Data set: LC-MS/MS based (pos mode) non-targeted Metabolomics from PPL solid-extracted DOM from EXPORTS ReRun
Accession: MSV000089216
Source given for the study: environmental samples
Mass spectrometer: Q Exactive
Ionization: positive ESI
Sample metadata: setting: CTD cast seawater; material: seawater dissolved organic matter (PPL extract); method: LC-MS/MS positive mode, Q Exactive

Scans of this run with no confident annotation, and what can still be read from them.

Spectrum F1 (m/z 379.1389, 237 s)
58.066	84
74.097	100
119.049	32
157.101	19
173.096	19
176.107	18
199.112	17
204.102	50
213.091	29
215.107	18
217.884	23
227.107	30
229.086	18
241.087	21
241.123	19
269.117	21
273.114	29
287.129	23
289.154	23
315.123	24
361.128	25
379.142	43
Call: C19H23O8+; most likely C19H22O8 as [M+H]+. No structure assigned.
Peak assignments: m/z 379.142 C19H23O8+ (precursor); m/z 361.128 C19H21O7+ (loss of H2O); m/z 315.123 C18H19O5+ (loss of CH2O2 + H2O); m/z 287.129 C17H19O4+ (loss of C2H4O4); m/z 273.114 C16H17O4+; m/z 269.117 C17H17O3+; m/z 241.123 C16H17O2+; m/z 241.087 C15H13O3+; m/z 229.086 C14H13O3+; m/z 227.107 C15H15O2+; m/z 215.107 C14H15O2+; m/z 213.091 C14H13O2+; m/z 199.112 C14H15O+; m/z 173.096 C12H13O+; m/z 157.101 C12H13+; m/z 119.049 C8H7O+

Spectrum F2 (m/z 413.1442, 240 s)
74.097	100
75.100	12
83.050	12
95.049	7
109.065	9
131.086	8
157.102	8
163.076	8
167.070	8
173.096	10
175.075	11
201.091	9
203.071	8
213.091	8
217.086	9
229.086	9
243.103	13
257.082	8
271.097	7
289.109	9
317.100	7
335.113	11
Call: C19H25O10+; most likely C19H24O10 as [M+H]+. No structure assigned. Much of the strong signal is not assigned to this ion.

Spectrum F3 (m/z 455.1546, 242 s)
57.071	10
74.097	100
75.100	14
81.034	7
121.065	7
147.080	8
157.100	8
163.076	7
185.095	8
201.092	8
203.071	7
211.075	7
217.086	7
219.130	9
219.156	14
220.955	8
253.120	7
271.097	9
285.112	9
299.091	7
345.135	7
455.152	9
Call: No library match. No formula scored well. Small ions: 121.065 C8H9O+, 74.097 C4H12N+.
